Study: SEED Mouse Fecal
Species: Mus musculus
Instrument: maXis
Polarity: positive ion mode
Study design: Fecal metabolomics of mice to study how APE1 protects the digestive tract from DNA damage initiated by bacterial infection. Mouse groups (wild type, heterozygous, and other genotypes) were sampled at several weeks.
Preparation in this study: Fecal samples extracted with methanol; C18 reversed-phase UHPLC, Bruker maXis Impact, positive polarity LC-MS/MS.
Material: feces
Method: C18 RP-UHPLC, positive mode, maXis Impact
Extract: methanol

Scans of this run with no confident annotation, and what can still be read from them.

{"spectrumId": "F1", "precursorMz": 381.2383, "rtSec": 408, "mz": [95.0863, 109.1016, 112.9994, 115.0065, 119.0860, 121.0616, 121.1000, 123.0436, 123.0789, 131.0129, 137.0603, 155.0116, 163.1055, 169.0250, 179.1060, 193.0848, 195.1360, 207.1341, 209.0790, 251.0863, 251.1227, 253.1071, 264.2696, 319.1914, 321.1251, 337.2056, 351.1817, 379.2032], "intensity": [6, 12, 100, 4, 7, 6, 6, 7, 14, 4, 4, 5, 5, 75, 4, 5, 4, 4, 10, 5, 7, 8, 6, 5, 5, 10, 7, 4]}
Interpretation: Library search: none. Tentative formulas, best first: C20H33N2O5+ (score 0.23, explains 77%). By mass alone: 95.0863 C7H11+.

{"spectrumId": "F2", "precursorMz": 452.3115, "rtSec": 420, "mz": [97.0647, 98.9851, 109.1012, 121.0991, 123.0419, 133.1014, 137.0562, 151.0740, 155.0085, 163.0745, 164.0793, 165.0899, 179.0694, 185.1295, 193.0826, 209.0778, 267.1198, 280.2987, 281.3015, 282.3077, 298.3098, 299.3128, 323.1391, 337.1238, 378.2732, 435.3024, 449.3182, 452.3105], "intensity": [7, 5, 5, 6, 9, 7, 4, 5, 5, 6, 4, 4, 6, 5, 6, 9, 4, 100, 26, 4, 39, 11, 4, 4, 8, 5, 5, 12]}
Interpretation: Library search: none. Tentative formulas, best first: C24H42N3O5+ (score 0.09, explains 77%).

{"spectrumId": "F3", "precursorMz": 365.3018, "rtSec": 444, "mz": [123.0441, 123.0789, 124.0471, 125.0187, 125.0959, 137.0594, 165.0502, 179.0696, 191.0703, 193.0815, 195.0619, 237.1081, 251.0871, 277.1773, 307.1469, 363.2122, 363.2437], "intensity": [100, 20, 11, 7, 6, 8, 9, 6, 6, 10, 6, 18, 6, 6, 11, 6, 10], "annotation": ["C7H7O2+", "C8H11O+", "", "", "C8H13O+", "C8H9O2+", "", "", "", "", "", "", "", "", "", "", ""]}
Interpretation: Ion formula probably C23H41O3+. This scan alone may not settle the call.

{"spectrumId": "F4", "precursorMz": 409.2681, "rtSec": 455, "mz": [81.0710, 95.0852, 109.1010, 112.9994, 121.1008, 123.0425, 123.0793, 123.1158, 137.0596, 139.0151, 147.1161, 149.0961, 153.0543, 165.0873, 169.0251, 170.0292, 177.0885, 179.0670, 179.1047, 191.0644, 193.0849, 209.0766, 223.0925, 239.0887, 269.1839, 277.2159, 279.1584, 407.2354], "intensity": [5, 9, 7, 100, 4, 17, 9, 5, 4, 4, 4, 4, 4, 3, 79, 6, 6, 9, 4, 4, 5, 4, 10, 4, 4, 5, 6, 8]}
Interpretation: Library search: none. Tentative formulas, best first: C22H37N2O5+ (score 0.30, explains 87%).

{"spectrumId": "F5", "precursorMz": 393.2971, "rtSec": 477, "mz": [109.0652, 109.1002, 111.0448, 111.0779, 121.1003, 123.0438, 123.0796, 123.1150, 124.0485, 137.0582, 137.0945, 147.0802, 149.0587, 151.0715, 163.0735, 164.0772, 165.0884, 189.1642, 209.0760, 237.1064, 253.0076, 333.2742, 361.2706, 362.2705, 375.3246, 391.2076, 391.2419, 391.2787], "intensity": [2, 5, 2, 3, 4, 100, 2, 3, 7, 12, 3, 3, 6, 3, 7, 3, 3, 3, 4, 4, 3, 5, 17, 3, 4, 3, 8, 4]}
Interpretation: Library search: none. Tentative formulas, best first: C22H42NaO4+ (score 0.08, explains 74%). Losses from the precursor: CH4O to 361.2706.

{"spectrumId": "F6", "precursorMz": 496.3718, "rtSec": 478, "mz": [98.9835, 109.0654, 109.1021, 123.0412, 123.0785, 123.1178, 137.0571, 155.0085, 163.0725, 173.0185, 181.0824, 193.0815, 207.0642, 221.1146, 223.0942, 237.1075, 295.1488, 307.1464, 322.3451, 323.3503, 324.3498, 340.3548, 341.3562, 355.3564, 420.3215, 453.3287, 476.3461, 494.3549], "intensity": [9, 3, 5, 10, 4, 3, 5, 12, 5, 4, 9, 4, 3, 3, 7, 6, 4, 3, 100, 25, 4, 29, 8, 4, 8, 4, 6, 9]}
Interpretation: Likely the lipid LPE O-20:1 (C25H52NO6P, [M+H]+). The selected precursor is its M+2 isotope peak.

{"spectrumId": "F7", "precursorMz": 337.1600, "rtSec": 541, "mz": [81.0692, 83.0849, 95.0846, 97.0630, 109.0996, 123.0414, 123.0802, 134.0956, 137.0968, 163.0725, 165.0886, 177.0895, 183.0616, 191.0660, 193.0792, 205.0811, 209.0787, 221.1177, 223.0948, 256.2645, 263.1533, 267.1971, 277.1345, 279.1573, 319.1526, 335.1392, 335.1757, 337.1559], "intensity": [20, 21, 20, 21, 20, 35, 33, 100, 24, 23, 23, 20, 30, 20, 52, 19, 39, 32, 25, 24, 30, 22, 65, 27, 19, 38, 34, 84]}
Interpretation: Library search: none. No confident formula. Losses from the precursor: H2O to 319.1526. By mass alone: 83.0849 C6H11+.

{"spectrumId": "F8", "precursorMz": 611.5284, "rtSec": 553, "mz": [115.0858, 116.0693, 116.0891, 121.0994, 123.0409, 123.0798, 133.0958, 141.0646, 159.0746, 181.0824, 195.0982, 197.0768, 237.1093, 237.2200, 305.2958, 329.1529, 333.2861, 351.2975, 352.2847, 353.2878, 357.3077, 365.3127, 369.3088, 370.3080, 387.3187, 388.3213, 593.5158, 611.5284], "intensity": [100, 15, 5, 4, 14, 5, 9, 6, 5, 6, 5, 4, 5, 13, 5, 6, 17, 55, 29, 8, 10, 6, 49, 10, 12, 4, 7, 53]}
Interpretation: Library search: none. Tentative formulas, best first: C36H71N2O5+ (score 0.16, explains 93%). By mass alone: 133.0958 C5H13N2O2+, 116.0693 C5H10NO2+, 115.0858 C5H11N2O+.

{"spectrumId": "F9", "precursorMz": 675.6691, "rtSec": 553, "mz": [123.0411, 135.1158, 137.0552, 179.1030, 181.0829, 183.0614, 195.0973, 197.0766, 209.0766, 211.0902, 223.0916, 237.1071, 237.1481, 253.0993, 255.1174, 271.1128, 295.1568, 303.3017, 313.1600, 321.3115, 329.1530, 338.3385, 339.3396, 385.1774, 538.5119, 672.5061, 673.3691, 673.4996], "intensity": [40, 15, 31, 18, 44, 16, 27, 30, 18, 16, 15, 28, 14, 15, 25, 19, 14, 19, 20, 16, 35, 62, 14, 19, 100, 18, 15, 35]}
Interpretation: Ion formula probably C44H87N2O2+. This scan alone may not settle the call. Much of the strong signal is not assigned to this ion.

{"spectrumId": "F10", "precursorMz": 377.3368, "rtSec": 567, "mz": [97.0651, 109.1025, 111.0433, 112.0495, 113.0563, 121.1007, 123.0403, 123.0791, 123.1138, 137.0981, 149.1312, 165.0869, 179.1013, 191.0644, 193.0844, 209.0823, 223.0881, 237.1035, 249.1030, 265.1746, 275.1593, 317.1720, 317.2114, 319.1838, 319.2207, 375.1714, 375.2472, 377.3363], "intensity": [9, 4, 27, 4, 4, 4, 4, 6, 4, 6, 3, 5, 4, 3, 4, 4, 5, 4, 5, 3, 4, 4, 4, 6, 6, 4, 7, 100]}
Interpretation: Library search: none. Tentative formulas, best first: C25H45O2+ (score 0.10, explains 36%). By mass alone: 137.0981 C9H13O+, 109.1025 C8H13+.

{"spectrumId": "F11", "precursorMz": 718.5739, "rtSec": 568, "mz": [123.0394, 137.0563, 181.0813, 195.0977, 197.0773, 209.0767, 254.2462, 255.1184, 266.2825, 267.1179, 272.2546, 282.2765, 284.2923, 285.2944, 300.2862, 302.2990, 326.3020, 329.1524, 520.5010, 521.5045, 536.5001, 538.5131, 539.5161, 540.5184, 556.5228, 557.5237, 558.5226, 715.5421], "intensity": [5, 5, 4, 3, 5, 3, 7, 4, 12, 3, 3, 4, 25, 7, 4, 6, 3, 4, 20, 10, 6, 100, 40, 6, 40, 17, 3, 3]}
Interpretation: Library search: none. No confident formula. Losses from the precursor: C6H10O5 to 556.5228, C6H12O6 to 538.5131.

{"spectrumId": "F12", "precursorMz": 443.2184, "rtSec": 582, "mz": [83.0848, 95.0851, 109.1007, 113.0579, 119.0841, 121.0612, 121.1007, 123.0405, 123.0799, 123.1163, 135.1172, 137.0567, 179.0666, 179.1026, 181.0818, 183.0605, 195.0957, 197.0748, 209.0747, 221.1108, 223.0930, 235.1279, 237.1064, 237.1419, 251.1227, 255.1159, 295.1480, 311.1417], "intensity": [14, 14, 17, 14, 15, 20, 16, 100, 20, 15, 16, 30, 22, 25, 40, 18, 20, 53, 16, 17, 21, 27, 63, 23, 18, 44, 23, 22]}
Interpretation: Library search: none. Tentative formulas, best first: C24H31N2O6+ (score 0.14, explains 96%). By mass alone: 83.0848 C6H11+.

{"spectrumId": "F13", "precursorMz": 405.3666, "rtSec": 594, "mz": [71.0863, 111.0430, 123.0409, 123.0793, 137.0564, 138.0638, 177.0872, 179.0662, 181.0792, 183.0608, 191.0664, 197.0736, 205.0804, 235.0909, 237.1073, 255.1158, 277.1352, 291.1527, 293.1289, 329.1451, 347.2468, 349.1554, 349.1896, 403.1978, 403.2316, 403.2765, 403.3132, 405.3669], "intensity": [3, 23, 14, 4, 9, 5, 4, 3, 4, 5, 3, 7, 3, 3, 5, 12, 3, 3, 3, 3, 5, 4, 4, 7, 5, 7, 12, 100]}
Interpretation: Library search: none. No confident formula. By mass alone: 71.0863 C5H11+.

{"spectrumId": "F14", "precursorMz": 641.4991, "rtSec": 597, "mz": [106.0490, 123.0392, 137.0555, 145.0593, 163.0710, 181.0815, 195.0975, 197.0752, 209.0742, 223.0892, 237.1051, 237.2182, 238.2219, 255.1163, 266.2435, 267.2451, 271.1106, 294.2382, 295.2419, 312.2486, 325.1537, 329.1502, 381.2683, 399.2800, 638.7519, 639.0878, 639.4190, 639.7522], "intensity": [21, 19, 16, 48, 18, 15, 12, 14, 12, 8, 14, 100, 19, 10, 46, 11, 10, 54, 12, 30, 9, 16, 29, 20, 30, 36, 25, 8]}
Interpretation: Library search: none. No confident formula. By mass alone: 145.0593 C5H9N2O3+, 106.0490 C3H8NO3+.

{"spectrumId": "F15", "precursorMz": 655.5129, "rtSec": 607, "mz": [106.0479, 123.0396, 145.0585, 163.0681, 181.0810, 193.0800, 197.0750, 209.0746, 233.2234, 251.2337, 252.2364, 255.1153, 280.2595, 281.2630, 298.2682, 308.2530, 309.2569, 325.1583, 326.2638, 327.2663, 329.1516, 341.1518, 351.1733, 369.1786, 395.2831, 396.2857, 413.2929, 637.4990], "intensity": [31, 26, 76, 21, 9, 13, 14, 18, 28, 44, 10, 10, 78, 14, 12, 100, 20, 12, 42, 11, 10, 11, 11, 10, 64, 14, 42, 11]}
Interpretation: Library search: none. No confident formula. Losses from the precursor: H2O to 637.4990.
